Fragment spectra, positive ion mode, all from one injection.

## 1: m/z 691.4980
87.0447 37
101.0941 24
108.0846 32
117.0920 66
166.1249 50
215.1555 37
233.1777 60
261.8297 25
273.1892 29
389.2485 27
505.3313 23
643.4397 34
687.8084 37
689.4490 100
By mass alone: 87.0447 C4H7O2+. Elutes at 10.6 min.

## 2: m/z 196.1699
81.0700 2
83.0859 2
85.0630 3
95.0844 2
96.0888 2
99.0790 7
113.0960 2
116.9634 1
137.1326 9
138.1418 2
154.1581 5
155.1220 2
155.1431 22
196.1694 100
Tentative composition C12H22NO+. Elutes at 11.0 min.
Peak formulas, by exact mass: 196.1694 = C12H22NO+ precursor; 155.1431 = C10H19O+ (loss of C2H3N); 154.1581 = C10H20N+ (loss of C2H2O); 137.1326 = C10H17+ (loss of C2H5NO); 113.0960 = C7H13O+ (loss of C5H9N); 83.0859 = C6H11+ (loss of C6H11NO); 81.0700 = C6H9+ (loss of C6H13NO)

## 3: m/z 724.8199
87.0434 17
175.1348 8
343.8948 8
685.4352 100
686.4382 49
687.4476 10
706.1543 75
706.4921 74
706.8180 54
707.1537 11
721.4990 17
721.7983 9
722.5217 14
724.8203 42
By mass alone: 87.0434 C4H7O2+. Elutes at 10.6 min.

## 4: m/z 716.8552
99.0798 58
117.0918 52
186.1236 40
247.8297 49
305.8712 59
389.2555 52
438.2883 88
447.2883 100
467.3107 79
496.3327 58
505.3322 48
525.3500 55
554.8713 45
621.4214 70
By mass alone: 117.0918 C6H13O2+. Elutes at 10.9 min.

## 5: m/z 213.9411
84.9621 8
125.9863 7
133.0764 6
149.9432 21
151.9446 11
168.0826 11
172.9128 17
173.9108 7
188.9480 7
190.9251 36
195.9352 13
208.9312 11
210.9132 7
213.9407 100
Reads as inorganic or metal-containing ion. Elutes at 11.1 min.

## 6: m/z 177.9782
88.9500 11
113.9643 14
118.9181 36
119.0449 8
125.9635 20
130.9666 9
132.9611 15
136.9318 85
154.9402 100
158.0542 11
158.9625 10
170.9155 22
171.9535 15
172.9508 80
Reads as inorganic or metal-containing ion. Elutes at 11.2 min.

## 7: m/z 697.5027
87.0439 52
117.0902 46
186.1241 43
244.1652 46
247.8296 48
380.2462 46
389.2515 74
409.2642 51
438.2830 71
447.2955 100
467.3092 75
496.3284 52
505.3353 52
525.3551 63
By mass alone: 87.0439 C4H7O2+. Elutes at 10.6 min.

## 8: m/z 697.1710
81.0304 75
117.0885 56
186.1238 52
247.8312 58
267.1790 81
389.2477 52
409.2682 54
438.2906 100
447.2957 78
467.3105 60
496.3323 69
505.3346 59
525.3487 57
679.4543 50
Unassigned. Elutes at 10.6 min.

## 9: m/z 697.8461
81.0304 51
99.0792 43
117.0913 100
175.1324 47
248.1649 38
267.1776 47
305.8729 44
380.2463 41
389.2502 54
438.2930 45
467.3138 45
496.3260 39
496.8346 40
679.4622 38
By mass alone: 117.0913 C6H13O2+. Elutes at 10.6 min.

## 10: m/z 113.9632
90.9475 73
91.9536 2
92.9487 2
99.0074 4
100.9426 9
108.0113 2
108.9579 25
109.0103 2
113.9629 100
Reads as inorganic or metal-containing ion. Elutes at 11.1 min.

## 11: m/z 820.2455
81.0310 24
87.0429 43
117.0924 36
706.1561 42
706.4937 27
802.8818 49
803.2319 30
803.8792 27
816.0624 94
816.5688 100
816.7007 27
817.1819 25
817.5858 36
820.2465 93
Tentative composition C34H46NO22+. This scan alone may not settle the call. Some main peaks are unassigned, so the spectrum may be mixed. Elutes at 10.7 min.

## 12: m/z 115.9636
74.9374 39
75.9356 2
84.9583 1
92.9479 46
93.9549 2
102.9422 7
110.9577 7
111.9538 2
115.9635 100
Reads as inorganic or metal-containing ion. Elutes at 11.1 min.

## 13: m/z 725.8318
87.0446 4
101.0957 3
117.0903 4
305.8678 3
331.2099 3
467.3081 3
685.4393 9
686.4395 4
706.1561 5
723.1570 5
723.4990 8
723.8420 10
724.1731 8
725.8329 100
By mass alone: 87.0446 C4H7O2+. Elutes at 10.8 min.

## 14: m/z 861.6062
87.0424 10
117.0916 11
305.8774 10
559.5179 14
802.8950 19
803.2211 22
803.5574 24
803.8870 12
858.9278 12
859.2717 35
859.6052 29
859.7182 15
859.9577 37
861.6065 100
By mass alone: 117.0916 C6H13O2+. Elutes at 10.6 min.

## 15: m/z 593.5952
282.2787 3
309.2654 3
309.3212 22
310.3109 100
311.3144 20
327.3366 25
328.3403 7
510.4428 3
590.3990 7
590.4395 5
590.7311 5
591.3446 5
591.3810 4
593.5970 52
[M+H]+ of C38H76N2O2; a weak lead is CCCCCCCCCCCCCCCCCC(=O)NCCNC(=O)CCCCCCCCCCCCCCCCC or something close to it. This scan alone may not settle the call. Elutes at 10.9 min.
Peak formulas, by exact mass: 593.5970 = C38H77N2O2+ precursor; 327.3366 = C20H43N2O+; 310.3109 = C20H40NO+
Chance of each structure for C38H76N2O2 [M+H]+: CCCCCCCCCCCCCCCCCC(=O)NCCNC(=O)CCCCCCCCCCCCCCCCC (62%); something else (38%)

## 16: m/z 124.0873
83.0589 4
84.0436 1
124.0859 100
Tentative composition C6H10N3+. This scan alone may not settle the call. Elutes at 11.0 min.

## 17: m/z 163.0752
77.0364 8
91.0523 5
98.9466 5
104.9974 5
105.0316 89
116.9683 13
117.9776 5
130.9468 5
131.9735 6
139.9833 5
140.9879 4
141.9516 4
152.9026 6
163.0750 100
Ion C10H11O2+, likely [M+H]+ of C10H10O2; structure open. Some main peaks are unassigned, so the spectrum may be mixed. Elutes at 11.3 min.

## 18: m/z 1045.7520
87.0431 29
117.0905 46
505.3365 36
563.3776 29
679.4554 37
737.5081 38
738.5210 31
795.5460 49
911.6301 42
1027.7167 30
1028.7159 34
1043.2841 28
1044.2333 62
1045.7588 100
By mass alone: 87.0431 C4H7O2+. Elutes at 10.5 min.

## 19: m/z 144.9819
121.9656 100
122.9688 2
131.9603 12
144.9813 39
Reads as inorganic or metal-containing ion. Elutes at 11.0 min.

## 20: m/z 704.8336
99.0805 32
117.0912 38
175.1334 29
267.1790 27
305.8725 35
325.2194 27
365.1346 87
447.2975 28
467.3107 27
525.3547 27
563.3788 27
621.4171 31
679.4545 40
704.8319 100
By mass alone: 117.0912 C6H13O2+, 99.0805 C6H11O+. Elutes at 10.6 min.

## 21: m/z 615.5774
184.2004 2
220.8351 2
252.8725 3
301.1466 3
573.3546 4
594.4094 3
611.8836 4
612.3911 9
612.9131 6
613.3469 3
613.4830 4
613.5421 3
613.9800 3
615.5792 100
Tentative composition C38H76N2NaO2+. Another ion of the same compound would help confirm this. Elutes at 10.8 min.

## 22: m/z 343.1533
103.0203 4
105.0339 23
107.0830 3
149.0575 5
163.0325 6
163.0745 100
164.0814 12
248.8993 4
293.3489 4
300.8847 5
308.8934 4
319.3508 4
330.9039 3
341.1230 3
Likely Di(propylene glycol) dibenzoate, CC(COCC(C)OC(=O)c1ccccc1)OC(=O)c1ccccc1 or a close isomer (C20H22O5, [M+H]+). This scan alone may not settle the call. Elutes at 11.3 min.
Peak formulas, by exact mass: 163.0745 = C10H11O2+ (loss of C10H12O3); 105.0339 = C7H5O+
Chance of each structure for C20H22O5 [M+H]+: Di(propylene glycol) dibenzoate, CC(COCC(C)OC(=O)c1ccccc1)OC(=O)c1ccccc1 (47%); 2-(2-benzoyloxypropoxy)propyl benzoate, CC(COC(=O)c1ccccc1)OCC(C)OC(=O)c1ccccc1 (7%); 3-(3-benzoyloxypropoxy)propyl benzoate, O=C(OCCCOCCCOC(=O)c1ccccc1)c1ccccc1 (5%); something else (41%)

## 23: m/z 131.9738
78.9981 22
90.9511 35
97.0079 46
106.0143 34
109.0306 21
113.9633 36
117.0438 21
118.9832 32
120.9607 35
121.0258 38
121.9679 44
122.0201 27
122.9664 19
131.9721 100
Reads as inorganic or metal-containing ion. This scan alone may not settle the call. Elutes at 11.1 min.

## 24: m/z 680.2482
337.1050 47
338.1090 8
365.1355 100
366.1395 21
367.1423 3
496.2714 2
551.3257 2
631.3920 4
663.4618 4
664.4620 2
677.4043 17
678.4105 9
Tentative composition C35H35N8O5S+. What was isolated is the M+1 isotope of that ion. Elutes at 10.7 min.

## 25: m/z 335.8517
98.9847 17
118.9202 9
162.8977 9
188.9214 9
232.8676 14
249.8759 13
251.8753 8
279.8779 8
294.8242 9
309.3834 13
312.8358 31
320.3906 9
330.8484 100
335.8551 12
Reads as inorganic or metal-containing ion. Elutes at 11.3 min.

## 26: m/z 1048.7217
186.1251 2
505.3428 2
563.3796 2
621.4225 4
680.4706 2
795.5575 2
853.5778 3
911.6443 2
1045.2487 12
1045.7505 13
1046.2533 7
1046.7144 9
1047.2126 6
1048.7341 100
Unknown. Elutes at 10.7 min.

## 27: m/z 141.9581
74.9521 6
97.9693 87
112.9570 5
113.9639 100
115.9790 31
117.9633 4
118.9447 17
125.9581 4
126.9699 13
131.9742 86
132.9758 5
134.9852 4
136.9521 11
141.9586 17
Reads as inorganic or metal-containing ion. Elutes at 11.2 min.

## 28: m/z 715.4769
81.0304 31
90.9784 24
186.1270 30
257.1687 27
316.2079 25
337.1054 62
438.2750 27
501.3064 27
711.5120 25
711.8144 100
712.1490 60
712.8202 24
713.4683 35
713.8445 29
No confident match or formula. Elutes at 10.7 min.

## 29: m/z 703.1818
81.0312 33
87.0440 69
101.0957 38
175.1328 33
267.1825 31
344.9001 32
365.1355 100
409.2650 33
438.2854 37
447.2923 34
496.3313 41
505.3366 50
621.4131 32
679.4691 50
By mass alone: 87.0440 C4H7O2+. Elutes at 10.5 min.

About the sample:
Sample origin: Homo sapiens
Mass spectrometer: maXis
Preparation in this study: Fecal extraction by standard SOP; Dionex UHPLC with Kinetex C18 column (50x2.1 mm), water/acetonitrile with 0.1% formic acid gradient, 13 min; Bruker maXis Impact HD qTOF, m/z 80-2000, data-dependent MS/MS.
Material: feces
Dataset: Danone fermentation study
Keywords: fecal, fermentation, fermented foods
